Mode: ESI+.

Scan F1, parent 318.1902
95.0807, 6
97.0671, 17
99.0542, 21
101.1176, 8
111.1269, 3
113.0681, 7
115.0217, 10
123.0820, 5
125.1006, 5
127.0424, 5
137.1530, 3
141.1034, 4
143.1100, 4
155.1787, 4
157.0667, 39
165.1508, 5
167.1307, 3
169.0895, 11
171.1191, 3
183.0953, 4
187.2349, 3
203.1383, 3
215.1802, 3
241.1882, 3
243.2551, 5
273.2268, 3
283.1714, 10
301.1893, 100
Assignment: The ion is C15H28NO6+. This scan alone may not settle the call. RT 0.1 min.

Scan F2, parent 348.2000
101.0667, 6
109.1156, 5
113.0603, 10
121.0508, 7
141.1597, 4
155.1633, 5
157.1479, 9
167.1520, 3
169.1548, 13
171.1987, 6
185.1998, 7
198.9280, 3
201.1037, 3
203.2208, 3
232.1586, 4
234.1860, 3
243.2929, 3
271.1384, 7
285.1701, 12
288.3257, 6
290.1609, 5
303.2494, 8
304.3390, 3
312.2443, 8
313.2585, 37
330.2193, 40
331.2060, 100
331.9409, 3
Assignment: Tentative composition C16H30NO7+. This scan alone may not settle the call. Much of the strong signal is not assigned to this ion. RT 0.1 min.

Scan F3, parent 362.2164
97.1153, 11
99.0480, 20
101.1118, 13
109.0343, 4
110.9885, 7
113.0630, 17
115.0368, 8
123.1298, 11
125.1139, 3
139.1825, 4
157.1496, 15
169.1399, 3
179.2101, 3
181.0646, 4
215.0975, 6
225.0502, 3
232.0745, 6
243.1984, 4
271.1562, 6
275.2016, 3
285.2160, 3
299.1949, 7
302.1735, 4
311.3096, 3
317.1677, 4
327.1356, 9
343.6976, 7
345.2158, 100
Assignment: The ion is C17H32NO7+. This scan alone may not settle the call. RT 0.4 min.

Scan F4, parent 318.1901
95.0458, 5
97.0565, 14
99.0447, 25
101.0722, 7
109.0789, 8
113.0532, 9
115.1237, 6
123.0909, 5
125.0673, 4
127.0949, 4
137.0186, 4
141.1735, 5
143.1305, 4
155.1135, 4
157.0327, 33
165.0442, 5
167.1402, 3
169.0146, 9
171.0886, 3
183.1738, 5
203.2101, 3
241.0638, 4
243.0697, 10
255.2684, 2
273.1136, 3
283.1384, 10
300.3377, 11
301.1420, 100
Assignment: The ion is C15H28NO6+. This scan alone may not settle the call. Much of the strong signal is not assigned to this ion. RT 0.4 min.

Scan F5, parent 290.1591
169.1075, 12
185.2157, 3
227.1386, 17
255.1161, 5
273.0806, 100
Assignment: The ion is C13H24NO6+. This scan alone may not settle the call. Much of the strong signal is not assigned to this ion. RT 0.7 min.

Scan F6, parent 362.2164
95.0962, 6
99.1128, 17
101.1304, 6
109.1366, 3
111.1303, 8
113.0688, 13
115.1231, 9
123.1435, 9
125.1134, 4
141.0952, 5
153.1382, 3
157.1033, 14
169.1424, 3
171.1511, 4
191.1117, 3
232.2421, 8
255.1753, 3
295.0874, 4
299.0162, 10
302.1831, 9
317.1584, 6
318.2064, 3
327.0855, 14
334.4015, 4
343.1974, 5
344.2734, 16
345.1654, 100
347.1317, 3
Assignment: The ion is C17H32NO7+. This scan alone may not settle the call. Much of the strong signal is not assigned to this ion. RT 0.8 min.

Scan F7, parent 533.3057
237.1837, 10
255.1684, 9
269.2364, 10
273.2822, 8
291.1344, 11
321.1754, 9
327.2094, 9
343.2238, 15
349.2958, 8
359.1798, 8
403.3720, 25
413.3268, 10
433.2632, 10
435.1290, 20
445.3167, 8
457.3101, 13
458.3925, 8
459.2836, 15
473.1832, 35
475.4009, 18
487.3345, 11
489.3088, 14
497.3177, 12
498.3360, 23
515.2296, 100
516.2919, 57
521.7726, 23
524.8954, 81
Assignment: Tentative composition C28H46NaO8+. This scan alone may not settle the call. Much of the strong signal is not assigned to this ion. RT 0.9 min.

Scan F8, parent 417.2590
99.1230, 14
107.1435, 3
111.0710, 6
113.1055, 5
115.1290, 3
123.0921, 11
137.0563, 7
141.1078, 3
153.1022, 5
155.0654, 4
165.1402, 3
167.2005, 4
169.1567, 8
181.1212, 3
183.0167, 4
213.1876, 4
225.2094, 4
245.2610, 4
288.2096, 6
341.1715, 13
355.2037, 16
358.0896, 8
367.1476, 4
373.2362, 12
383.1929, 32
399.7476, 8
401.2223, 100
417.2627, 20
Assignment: Tentative composition C23H38NaO5+. This scan alone may not settle the call. Much of the strong signal is not assigned to this ion. RT 0.9 min.

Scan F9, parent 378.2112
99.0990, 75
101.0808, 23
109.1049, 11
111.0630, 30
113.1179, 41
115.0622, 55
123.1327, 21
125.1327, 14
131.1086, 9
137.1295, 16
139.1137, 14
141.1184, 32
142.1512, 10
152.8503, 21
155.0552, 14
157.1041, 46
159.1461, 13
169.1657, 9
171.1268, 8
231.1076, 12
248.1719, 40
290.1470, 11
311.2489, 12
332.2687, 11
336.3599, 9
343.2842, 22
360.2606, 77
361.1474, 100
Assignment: The ion is C17H32NO8+. This scan alone may not settle the call. Much of the strong signal is not assigned to this ion. RT 1.0 min.

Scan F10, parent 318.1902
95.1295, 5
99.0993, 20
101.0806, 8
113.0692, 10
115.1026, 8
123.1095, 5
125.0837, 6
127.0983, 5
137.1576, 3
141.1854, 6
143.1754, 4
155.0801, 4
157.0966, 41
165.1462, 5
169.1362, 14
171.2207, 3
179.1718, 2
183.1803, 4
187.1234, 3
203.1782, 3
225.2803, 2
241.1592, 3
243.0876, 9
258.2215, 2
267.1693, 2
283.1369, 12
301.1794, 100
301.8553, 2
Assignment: The ion is C15H28NO6+. This scan alone may not settle the call. Much of the strong signal is not assigned to this ion. RT 1.0 min.

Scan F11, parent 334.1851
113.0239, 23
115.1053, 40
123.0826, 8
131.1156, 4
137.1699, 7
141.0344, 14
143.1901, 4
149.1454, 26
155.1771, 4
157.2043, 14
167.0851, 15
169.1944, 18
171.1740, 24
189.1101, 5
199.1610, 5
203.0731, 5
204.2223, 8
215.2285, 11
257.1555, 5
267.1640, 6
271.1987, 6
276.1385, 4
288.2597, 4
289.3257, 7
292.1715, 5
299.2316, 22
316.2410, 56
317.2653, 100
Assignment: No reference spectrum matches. Formula: undetermined. Low-mass fragments fit 171.1740 C11H23O+. RT 1.2 min.

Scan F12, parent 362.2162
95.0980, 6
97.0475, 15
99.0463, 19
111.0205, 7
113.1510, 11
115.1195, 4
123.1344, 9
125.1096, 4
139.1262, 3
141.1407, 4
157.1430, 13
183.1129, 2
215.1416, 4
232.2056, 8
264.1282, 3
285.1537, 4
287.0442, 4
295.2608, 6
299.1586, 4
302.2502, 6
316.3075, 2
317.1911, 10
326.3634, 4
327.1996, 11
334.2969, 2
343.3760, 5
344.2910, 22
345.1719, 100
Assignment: The ion is C17H32NO7+. This scan alone may not settle the call. Much of the strong signal is not assigned to this ion. RT 1.2 min.

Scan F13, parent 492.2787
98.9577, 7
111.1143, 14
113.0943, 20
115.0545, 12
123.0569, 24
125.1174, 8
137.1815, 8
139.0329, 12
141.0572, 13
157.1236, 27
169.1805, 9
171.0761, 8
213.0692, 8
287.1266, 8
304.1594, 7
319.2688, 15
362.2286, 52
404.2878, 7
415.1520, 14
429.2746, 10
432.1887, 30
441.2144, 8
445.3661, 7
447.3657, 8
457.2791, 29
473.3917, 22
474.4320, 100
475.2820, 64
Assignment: The ion is C23H42NO10+. This scan alone may not settle the call. RT 1.4 min.

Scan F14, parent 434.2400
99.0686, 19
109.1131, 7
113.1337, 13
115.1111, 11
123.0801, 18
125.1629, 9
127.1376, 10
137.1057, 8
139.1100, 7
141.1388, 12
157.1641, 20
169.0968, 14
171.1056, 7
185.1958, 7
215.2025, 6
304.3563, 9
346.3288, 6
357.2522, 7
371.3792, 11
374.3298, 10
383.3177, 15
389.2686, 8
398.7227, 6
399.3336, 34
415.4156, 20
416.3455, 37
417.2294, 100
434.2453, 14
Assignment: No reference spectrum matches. Formula: undetermined. Low-mass fragments fit 169.0968 C8H13N2O2+, 141.1388 C8H17N2+, 123.0801 C8H11O+. RT 1.4 min.

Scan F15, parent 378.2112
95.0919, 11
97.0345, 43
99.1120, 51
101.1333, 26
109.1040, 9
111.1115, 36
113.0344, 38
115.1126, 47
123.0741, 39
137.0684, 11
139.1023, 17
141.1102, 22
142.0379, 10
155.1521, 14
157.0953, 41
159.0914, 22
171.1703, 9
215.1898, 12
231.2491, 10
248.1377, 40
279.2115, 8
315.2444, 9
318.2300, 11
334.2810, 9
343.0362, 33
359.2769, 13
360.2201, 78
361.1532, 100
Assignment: Tentative composition C17H32NO8+. This scan alone may not settle the call. Much of the strong signal is not assigned to this ion. RT 1.5 min.

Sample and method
Mass spectrometer: LTQ Velos ETD
Sample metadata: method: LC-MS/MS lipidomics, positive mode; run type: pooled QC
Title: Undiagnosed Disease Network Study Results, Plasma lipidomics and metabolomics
